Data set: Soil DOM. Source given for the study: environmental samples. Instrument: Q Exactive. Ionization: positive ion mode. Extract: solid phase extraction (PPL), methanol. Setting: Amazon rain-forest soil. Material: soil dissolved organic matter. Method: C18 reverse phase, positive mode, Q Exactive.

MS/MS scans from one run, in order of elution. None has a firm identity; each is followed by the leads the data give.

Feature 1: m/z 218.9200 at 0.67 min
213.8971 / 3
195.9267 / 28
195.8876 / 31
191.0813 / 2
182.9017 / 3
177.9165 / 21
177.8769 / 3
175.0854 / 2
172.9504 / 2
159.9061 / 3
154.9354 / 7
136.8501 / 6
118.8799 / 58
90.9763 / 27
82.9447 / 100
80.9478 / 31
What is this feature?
Likely inorganic or metal-containing ion. (p = 0.80)

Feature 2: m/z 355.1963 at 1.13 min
355.1953 / 100 C16H27N4O5+ precursor
337.1854 / 72 C16H25N4O4+ (H2O lost)
275.1851 / 17
267.1801 / 25 C13H23N4O2+ (C3H4O3 lost)
249.1697 / 29
219.1594 / 15 C12H19N4+
208.0712 / 10 C9H10N3O3+
207.0625 / 5
206.0553 / 8
198.1226 / 16 C9H16N3O2+
190.0600 / 4 C9H8N3O2+
180.1126 / 7 C9H14N3O+
154.1330 / 4 C8H16N3+
152.1170 / 6 C8H14N3+
140.0698 / 5 C7H10NO2+
128.1174 / 6 C6H14N3+
112.0752 / 17 C6H10NO+
100.1115 / 5 C6H14N+
Which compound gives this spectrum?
Tentative composition C16H27N4O5+. (p = 0.63)

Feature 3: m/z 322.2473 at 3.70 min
322.2475 / 100 C18H32N3O2+ precursor
226.1902 / 7 C12H24N3O+ (C6H8O lost)
209.1641 / 72 C12H21N2O+
208.1799 / 2
114.0909 / 31 C6H12NO+
113.1068 / 18 C6H13N2+
96.0805 / 16 C6H10N+
What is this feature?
Tentative composition C18H32N3O2+. (p = 0.83)
